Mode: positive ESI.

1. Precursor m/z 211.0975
strong (>30%): 105.0302 149.0579 [C9H9O2+ (C2H6O2 lost)]
medium (5-30%): 146.9760 150.0620 166.0892 184.7900
ID: Likely 2-(2-Hydroxyethoxy)ethyl benzoate, O=C(OCCOCCO)c1ccccc1 (C11H14O4, [M+H]+). A better scan would help confirm this. (p = 0.75). RT 0.7 min.
Ranked candidates for C11H14O4 [M+H]+: 2-(2-Hydroxyethoxy)ethyl benzoate, O=C(OCCOCCO)c1ccccc1 (75%) | other (25%)

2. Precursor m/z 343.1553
strong (>30%): 163.0756 [C10H11O2+ (C10H12O3 lost)]
medium (5-30%): 99.0749 105.0305 106.0313 164.0778 165.0814 194.9643 237.0770 [C12H13O5+ (C8H10 lost)] 249.0263 250.9713 301.1079 [C17H17O5+ (C3H6 lost)] 341.2736
weak (<5%): 182.9517 261.0990
ID: Likely Di(propylene glycol) dibenzoate, CC(COCC(C)OC(=O)c1ccccc1)OC(=O)c1ccccc1 or a close isomer (C20H22O5, [M+H]+). A better scan would help confirm this. (p = 0.72). RT 0.9 min.
Ranked candidates for C20H22O5 [M+H]+: Di(propylene glycol) dibenzoate, CC(COCC(C)OC(=O)c1ccccc1)OC(=O)c1ccccc1 (35%) | 2-(2-benzoyloxypropoxy)propyl benzoate, CC(COC(=O)c1ccccc1)OCC(C)OC(=O)c1ccccc1 (8%) | 3-(3-benzoyloxypropoxy)propyl benzoate, O=C(OCCCOCCCOC(=O)c1ccccc1)c1ccccc1 (7%) | 2-(1-benzoyloxypropan-2-yloxy)propyl benzoate, CC(COC(=O)c1ccccc1)OC(C)COC(=O)c1ccccc1 (6%) | other (44%)

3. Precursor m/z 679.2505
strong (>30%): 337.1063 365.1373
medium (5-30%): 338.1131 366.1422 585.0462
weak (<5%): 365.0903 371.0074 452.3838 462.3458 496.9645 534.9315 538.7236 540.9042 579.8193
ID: Tentative formulas, best first: C38H40NaO10+ (score 0.11, explains 56%). RT 1.0 min.

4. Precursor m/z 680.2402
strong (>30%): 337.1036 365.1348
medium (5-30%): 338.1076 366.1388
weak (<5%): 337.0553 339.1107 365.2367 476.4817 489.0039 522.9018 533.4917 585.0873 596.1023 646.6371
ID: Tentative formulas, best first: C28H42NO18+ (score 0.24, explains 59%). RT 1.2 min.

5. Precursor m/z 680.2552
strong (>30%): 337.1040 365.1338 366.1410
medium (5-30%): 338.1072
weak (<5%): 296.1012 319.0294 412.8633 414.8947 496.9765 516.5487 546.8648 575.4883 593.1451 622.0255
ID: Tentative formulas, best first: C32H42NO15+ (score 0.16, explains 61%). RT 1.3 min.

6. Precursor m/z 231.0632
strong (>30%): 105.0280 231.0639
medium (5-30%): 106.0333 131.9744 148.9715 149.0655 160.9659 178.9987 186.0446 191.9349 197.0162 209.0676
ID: Tentative composition C11H12NaO4+. Another ion of the same compound would help confirm this. Much of the strong signal is not assigned to this ion. RT 1.3 min.

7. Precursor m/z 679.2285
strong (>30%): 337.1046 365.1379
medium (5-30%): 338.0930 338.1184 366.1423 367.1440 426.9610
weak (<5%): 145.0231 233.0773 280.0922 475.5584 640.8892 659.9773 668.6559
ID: Tentative formulas, best first: C26H39N4O17+ (score 0.10, explains 74%). RT 1.4 min.

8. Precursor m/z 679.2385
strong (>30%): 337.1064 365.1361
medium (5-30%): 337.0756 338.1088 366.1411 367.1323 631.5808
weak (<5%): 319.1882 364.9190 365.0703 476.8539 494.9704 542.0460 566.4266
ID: Tentative composition C35H35N8O5S+. A better scan would help confirm this. (p = 0.65). RT 1.4 min.
Ranked candidates for C35H34N8O5S [M+H]+: [C-]#[N+]C(=Cc1cc2c(s1)-c1ccc(N(C)CCOC(=O)NCc3ccc(COc4nc(N)nc5nc[nH]c45)cc3)cc1C2(C)C)C(=O)OC (9%) | COC(=O)C(C#N)=Cc1cc2c(s1)-c1ccc(N(C)CCOC(=O)NCc3ccc(COc4nc(N)nc5nc[nH]c45)cc3)cc1C2(C)C (4%) | other (87%)

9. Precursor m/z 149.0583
strong (>30%): 149.0574 [C7H10NaO2+ precursor]
medium (5-30%): 105.0303 [C5H6NaO+ (C2H4O lost)]
weak (<5%): 88.8724 115.0016
ID: Tentative composition C7H10NaO2+. (p = 0.51). RT 1.5 min.

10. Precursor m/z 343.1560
strong (>30%): 163.0746 [C10H11O2+ (C10H12O3 lost)]
medium (5-30%): 105.0315 [C7H5O+] 106.0389 160.9917 164.0742 235.0867 265.8479 267.9565 269.9698 341.1231 341.2678
weak (<5%): 174.0174 201.8800 268.9480
ID: [M+H]+ of C20H22O5; best candidate, uncertain: Di(propylene glycol) dibenzoate, CC(COCC(C)OC(=O)c1ccccc1)OC(=O)c1ccccc1. A better scan would help confirm this. (p = 0.54). RT 1.6 min.
Ranked candidates for C20H22O5 [M+H]+: Di(propylene glycol) dibenzoate, CC(COCC(C)OC(=O)c1ccccc1)OC(=O)c1ccccc1 (54%) | 2-(2-benzoyloxypropoxy)propyl benzoate, CC(COC(=O)c1ccccc1)OCC(C)OC(=O)c1ccccc1 (18%) | 3-(3-benzoyloxypropoxy)propyl benzoate, O=C(OCCCOCCCOC(=O)c1ccccc1)c1ccccc1 (6%) | 2-(1-benzoyloxypropan-2-yloxy)propyl benzoate, CC(COC(=O)c1ccccc1)OC(C)COC(=O)c1ccccc1 (6%) | other (16%)

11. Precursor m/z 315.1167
strong (>30%): 149.0575
medium (5-30%): 105.0306 [C5H6NaO+] 150.0613
ID: Tentative composition C16H20NaO5+. Another ion of the same compound would help confirm this. (p = 0.52). RT 2.1 min.

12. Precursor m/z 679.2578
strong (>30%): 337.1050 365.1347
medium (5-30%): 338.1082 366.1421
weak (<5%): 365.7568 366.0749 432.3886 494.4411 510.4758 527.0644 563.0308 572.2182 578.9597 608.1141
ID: Tentative formulas, best first: C33H43O15+ (score 0.42, explains 62%); C31H44NaO15+ (score 0.09, explains 62%). RT 2.2 min.

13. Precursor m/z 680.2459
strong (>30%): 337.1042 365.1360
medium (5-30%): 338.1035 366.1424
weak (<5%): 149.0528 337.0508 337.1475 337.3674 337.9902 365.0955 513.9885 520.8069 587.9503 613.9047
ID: Tentative formulas, best first: C39H38NO10+ (score 0.10, explains 73%). RT 2.2 min.

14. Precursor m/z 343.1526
strong (>30%): 163.0746 [C10H11O2+ (C10H12O3 lost)]
medium (5-30%): 105.0301 163.1081 164.0603 243.0158 250.9641 259.9742 299.1194 320.2629 341.2605
weak (<5%): 215.1472 230.9973 264.9059 273.0605
ID: Likely Di(propylene glycol) dibenzoate, CC(COCC(C)OC(=O)c1ccccc1)OC(=O)c1ccccc1 (C20H22O5, [M+H]+). (p = 0.77). RT 2.3 min.
Ranked candidates for C20H22O5 [M+H]+: Di(propylene glycol) dibenzoate, CC(COCC(C)OC(=O)c1ccccc1)OC(=O)c1ccccc1 (77%) | other (23%)

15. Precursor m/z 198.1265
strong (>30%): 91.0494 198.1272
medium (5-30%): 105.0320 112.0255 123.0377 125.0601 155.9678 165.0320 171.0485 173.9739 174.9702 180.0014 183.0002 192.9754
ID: The ion is C14H16N+. A better scan would help confirm this. RT 2.6 min.

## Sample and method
MS platform: maXis
Sample: run type: blank
Project: DrugMetabolism
Keywords: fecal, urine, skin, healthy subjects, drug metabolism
